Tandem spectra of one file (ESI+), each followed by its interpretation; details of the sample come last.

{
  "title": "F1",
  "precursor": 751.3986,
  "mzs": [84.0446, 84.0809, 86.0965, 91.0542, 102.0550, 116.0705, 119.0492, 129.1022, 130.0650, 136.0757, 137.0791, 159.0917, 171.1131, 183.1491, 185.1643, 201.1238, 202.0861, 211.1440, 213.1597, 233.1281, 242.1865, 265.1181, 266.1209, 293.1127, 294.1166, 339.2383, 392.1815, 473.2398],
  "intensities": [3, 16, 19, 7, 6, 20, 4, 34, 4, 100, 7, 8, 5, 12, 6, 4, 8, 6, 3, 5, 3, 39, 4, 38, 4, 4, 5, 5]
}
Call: Low-mass fragments fit 159.0917 C10H11N2+, 116.0705 C5H10NO2+, 102.0550 C4H8NO2+, 91.0542 C7H7+, 86.0965 C5H12N+, 84.0809 C5H10N+. Commonly read as 86.0965 (leucine or isoleucine immonium), 84.0809 (lysine or pipecolate immonium), though other structures fit. No confident formula. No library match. tR 185 s.

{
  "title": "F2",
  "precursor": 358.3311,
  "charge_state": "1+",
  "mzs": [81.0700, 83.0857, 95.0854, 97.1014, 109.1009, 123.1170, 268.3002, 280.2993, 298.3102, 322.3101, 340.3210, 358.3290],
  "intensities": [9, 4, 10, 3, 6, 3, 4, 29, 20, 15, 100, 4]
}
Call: Likely the lipid Cer 21:0;O2 (C21H43NO3, [M+H]+). Confidence 0.76. tR 357 s.
Annotated peaks: 81.0700 = C6H9+ | 95.0854 = C7H11+ | 109.1009 = C8H13+ | 280.2993 = C19H38N+ (C2H6O3 lost) | 298.3102 = C19H40NO+ (C2H4O2 lost) | 322.3101 = C21H40NO+ (2 H2O lost) | 340.3210 = C21H42NO2+ (H2O lost) | 358.3290 = C21H44NO3+ (precursor)

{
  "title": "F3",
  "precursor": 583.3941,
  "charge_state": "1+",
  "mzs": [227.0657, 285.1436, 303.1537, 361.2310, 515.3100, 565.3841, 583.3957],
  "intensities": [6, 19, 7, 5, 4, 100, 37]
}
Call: Mass differences fit H2O to 565.3841. No confident formula. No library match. tR 401 s.

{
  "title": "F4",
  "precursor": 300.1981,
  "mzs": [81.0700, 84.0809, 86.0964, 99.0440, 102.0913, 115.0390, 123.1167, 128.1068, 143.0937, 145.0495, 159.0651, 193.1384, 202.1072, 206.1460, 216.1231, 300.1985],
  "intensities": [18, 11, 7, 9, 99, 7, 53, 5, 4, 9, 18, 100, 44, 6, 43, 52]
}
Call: Low-mass fragments fit 123.1167 C9H15+, 86.0964 C5H12N+, 84.0809 C5H10N+, 81.0700 C6H9+. No confident formula. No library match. tR 128 s.

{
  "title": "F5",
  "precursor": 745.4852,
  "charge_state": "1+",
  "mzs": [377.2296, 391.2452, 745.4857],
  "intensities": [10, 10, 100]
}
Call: Best ion formula, uncertain: C41H70NaO10+. Confidence 0.66. tR 466 s.
Annotated peaks: 377.2296 = C20H34NaO5+ | 391.2452 = C21H36NaO5+ | 745.4857 = C41H70NaO10+ (precursor)

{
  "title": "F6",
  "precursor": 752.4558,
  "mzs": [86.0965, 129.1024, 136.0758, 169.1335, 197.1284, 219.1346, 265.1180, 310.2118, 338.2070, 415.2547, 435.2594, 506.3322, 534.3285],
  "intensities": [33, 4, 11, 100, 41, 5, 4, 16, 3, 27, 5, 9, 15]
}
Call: Low-mass fragments fit 136.0758 C8H10NO+, 86.0965 C5H12N+. Commonly read as 86.0965 (leucine or isoleucine immonium), though other structures fit. No confident formula. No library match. tR 186 s.

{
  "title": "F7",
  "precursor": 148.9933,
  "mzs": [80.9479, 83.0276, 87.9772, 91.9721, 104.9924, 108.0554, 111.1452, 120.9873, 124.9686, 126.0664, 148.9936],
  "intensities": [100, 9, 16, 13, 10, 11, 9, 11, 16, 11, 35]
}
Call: Reads as inorganic or metal-containing ion. Confidence 0.80. tR 582 s.

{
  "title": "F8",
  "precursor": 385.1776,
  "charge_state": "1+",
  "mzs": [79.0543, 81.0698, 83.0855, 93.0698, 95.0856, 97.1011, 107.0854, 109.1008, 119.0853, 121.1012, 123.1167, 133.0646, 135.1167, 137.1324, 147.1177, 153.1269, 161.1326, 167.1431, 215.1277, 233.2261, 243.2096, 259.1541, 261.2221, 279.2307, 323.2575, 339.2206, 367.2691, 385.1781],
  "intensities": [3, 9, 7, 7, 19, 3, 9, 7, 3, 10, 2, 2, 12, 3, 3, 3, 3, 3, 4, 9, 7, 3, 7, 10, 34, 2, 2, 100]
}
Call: Low-mass fragments fit 161.1326 C12H17+, 147.1177 C11H15+, 137.1324 C10H17+, 135.1167 C10H15+, 123.1167 C9H15+, 121.1012 C9H13+, 119.0853 C9H11+, 109.1008 C8H13+, 107.0854 C8H11+, 97.1011 C7H13+, 95.0856 C7H11+, 93.0698 C7H9+, 83.0855 C6H11+, 81.0698 C6H9+, 79.0543 C6H7+. No confident formula. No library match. tR 339 s.

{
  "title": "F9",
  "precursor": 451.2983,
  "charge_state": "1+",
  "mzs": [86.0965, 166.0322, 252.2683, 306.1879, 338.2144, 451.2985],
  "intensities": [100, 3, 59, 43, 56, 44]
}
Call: Low-mass fragments fit 86.0965 C5H12N+. Commonly read as 86.0965 (leucine or isoleucine immonium), though other structures fit. Ranked ion formulas (unconfirmed): C25H43N2O3S+ 0.45. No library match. tR 435 s.

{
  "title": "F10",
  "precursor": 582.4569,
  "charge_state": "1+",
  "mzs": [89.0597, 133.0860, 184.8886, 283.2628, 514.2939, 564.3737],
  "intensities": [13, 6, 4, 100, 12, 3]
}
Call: [M+NH4]+ of C30H60O9; probably CCCCCCCCCCCCCCCC(=O)OCCOCCOCCOCCOCCOCCOCCO or a near isomer. Class: Fatty Acyls. Confidence 0.71. tR 400 s.
Annotated peaks: 89.0597 = C4H9O2+ | 133.0860 = C6H13O3+ | 283.2628 = C18H35O2+
Chance of each structure for C30H60O9 [M+NH4]+: CCCCCCCCCCCCCCCC(=O)OCCOCCOCCOCCOCCOCCOCCO 0.71 | not listed 0.29

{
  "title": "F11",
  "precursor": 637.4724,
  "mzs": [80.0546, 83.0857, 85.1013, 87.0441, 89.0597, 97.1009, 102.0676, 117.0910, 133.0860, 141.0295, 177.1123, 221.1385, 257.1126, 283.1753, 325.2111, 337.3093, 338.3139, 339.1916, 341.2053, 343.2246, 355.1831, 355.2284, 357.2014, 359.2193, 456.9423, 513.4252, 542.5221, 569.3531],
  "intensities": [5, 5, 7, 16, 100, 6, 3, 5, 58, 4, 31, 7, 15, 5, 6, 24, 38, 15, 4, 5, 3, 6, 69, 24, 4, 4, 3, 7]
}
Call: Low-mass fragments fit 133.0860 C6H13O3+, 97.1009 C7H13+, 89.0597 C4H9O2+, 87.0441 C4H7O2+, 85.1013 C6H13+. Commonly read as 133.0860 (polyethylene glycol unit), 89.0597 (polyethylene glycol unit), though other structures fit. No confident formula. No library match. tR 430 s.

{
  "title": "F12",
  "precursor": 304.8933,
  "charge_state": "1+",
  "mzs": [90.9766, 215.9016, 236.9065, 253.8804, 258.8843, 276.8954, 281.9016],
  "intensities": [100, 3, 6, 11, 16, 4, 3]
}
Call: Reads as inorganic or metal-containing ion. Confidence 0.80. tR 592 s.

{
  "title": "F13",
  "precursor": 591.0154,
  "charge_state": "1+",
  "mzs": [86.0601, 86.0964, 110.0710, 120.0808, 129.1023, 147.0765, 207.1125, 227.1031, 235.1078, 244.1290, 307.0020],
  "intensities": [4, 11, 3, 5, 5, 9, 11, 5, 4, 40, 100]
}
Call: Low-mass fragments fit 147.0765 C5H11N2O3+, 120.0808 C8H10N+, 86.0964 C5H12N+. No confident formula. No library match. tR 137 s.

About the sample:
Organism: Homo sapiens
Instrument: Q Exactive
Study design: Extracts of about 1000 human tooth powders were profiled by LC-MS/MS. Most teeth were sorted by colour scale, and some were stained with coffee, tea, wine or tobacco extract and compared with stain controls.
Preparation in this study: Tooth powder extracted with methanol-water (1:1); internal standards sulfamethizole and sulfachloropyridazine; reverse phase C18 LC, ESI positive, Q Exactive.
Material: tooth powder
Method: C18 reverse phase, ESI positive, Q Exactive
Clinical group: no disease reported
Extract: methanol-water (1:1)
Data set: phase2 1000 teeth
Keywords: Teeth, Stains
Accession: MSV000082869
